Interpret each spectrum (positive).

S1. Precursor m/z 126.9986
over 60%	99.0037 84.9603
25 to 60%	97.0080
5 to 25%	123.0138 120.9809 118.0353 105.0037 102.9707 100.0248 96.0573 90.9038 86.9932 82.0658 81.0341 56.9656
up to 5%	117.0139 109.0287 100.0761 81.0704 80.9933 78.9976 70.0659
Neutral losses: CO to 99.0037. Formula: undetermined. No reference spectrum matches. Observed at 1.5 min.

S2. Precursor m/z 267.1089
over 60%	239.1141 [C10H15N4O3+] 210.0875 [C9H12N3O3+] 110.0718 [C5H8N3+]
25 to 60%	221.1036 [C10H13N4O2+] 193.1091 [C9H13N4O+] 164.0822 [C8H10N3O+] 156.0767 [C6H10N3O2+] 124.0874 [C6H10N3+] 122.0717 [C6H8N3+]
5 to 25%	267.1085 [precursor] 256.9405 238.9151 220.9066 210.9224 192.9111 177.1137 [C9H13N4+] 168.0774 [C7H10N3O2+] 138.0662 [C6H8N3O+] 95.0609 [C5H7N2+] 84.9604 83.0611 [C4H7N2+]
up to 5%	70.9736
Ion C11H15N4O4+, likely [M+H]+ of C11H14N4O4; structure open. Class: Carboxylic acids and derivatives. Confidence 0.84. Observed at 1.6 min.

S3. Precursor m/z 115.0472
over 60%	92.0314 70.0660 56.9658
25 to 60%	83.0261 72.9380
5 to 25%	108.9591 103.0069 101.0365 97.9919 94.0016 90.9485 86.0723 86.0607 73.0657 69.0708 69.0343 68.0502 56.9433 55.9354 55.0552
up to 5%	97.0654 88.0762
Small ions: 70.0660 C4H8N+, 69.0708 C5H9+, 68.0502 C4H6N+, 55.0552 C4H7+. Commonly read as 70.0660 (proline immonium), though other structures fit. Formula: undetermined. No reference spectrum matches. Observed at 1.7 min.

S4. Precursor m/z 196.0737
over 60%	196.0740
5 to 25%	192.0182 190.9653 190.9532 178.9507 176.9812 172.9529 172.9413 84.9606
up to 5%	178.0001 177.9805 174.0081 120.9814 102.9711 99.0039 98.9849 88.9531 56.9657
Reads as calcium adduct ion (CaC4H16N2O4+). Confidence 0.53. Observed at 1.7 min.

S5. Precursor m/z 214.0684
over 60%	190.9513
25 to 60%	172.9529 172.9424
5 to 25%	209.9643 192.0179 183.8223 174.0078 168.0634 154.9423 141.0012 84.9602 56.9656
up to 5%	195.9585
Best ion formula, uncertain: C7H13NNaO5+. Another ion of the same compound would help confirm this. Some main peaks are unassigned, so the spectrum may be mixed. Observed at 1.8 min.

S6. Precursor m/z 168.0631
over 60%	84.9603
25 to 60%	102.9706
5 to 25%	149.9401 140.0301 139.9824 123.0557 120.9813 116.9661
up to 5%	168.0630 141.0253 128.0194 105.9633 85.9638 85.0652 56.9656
Composition C6H11NNaO3+; not identified further. Another ion of the same compound would help confirm this. Some main peaks are unassigned, so the spectrum may be mixed. Observed at 1.8 min.

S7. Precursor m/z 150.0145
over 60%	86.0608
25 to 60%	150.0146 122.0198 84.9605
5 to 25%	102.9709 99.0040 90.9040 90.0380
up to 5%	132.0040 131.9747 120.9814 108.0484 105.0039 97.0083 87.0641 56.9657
Likely inorganic or metal-containing ion. A better scan would help confirm this. Confidence 0.70. Observed at 1.8 min.

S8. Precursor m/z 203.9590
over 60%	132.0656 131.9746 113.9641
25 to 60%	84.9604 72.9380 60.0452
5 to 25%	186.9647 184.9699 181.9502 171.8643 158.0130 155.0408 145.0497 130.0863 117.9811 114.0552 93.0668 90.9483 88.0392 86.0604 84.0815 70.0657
Likely inorganic or metal-containing ion. Confidence 0.80. Observed at 1.8 min.

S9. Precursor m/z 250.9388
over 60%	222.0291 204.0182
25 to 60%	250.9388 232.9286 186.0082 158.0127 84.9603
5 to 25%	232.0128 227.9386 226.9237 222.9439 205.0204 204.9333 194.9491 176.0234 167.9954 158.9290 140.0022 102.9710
Neutral losses: H2O to 232.9286, CH2O2 to 204.9333. Formula: undetermined. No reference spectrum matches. Observed at 1.8 min.

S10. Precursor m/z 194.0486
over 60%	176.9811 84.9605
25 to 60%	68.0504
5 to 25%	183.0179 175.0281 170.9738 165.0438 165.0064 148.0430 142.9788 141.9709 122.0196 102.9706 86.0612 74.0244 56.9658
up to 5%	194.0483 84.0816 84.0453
Small ions: 86.0612 C4H8NO+, 74.0244 C2H4NO2+, 68.0504 C4H6N+. Formula: undetermined. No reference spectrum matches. Observed at 1.9 min.

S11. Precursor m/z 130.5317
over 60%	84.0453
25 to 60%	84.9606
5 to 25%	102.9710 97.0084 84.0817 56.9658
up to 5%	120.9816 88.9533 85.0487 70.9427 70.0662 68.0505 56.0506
Formula: undetermined. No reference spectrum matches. Observed at 1.9 min.

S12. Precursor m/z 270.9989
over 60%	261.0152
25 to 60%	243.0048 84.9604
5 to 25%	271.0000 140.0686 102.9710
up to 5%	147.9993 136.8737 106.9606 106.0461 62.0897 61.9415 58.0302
Reads as calcium adduct ion (CaC6H7N4O6+). Confidence 0.55. Observed at 1.9 min.

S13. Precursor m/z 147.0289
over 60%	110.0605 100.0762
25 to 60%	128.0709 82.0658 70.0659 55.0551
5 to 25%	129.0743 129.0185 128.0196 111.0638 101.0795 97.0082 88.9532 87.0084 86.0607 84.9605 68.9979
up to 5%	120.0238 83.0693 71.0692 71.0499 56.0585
Neutral losses: H2O to 129.0185. Small ions: 87.0084 C3H3O3+. Formula: undetermined. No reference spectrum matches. Observed at 1.9 min.

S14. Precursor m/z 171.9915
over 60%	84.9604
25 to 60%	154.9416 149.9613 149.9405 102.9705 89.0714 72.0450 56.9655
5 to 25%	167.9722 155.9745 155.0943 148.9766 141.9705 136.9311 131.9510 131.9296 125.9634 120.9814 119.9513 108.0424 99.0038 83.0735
Likely inorganic or metal-containing ion. Confidence 0.80. Observed at 1.9 min.

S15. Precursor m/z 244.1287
over 60%	127.0869 [C6H11N2O+] 70.0658 [C4H8N+]
5 to 25%	192.0175 187.1076 [C8H15N2O3+] 155.0816 [C7H11N2O2+]
Tentatively Gly-Pro-Ala, CC(NC(=O)C1CCCN1C(=O)CN)C(=O)O or a related isomer (C10H17N3O4, [M+H]+). Class: Polypeptides. Confidence 0.64. Observed at 2.0 min.
Structure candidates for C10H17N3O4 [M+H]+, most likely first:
- 64% Gly-Pro-Ala, CC(NC(=O)C1CCCN1C(=O)CN)C(=O)O
- 36% none of these

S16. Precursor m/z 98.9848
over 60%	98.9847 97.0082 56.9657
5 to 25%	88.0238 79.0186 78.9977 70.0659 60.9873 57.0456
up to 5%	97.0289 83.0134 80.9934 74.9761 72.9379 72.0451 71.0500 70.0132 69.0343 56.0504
Formula: undetermined. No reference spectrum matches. Observed at 2.0 min.

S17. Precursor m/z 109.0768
over 60%	109.0767 [precursor] 82.0660 [C5H8N+]
25 to 60%	56.9658
5 to 25%	98.0132 72.9380 67.0300 [C3H3N2+] 56.0504 [C3H6N+]
up to 5%	107.0184 98.0233 92.0502 [C6H6N+] 90.9484 90.9040 89.0080 83.0691 71.9526 69.0584 57.0582
Best ion formula, uncertain: C6H9N2+. Possibly formed in the source. Confidence 0.89. Observed at 2.0 min.

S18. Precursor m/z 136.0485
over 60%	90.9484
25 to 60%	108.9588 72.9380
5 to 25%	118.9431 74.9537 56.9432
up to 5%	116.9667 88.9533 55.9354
Best ion formula, uncertain: C4H7N3NaO+. Another ion of the same compound would help confirm this. Some main peaks are unassigned, so the spectrum may be mixed. Observed at 2.0 min.

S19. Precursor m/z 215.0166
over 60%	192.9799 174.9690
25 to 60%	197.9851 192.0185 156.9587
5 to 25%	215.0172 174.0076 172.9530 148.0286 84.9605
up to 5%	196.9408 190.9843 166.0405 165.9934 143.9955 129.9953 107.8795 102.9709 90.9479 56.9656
Likely inorganic or metal-containing ion. Confidence 0.80. Observed at 2.0 min.

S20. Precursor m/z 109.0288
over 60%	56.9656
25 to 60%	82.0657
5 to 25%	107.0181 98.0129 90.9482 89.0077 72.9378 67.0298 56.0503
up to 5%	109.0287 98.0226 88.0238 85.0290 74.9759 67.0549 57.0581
Small ions: 67.0298 C3H3N2+. Formula: undetermined. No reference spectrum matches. Observed at 2.0 min.

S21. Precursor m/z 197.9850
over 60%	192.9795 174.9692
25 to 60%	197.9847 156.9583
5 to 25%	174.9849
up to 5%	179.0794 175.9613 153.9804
Likely inorganic or metal-containing ion. Confidence 0.80. Observed at 2.0 min.

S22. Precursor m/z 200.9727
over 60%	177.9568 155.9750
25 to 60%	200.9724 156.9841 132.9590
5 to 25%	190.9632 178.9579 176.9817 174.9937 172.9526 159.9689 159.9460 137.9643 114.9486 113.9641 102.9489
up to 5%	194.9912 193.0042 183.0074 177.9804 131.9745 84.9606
Likely inorganic or metal-containing ion. Confidence 0.80. Observed at 2.1 min.

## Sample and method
Organism: Equus caballus
Material: blood plasma
Method: dd-MS2 acquisition
Project: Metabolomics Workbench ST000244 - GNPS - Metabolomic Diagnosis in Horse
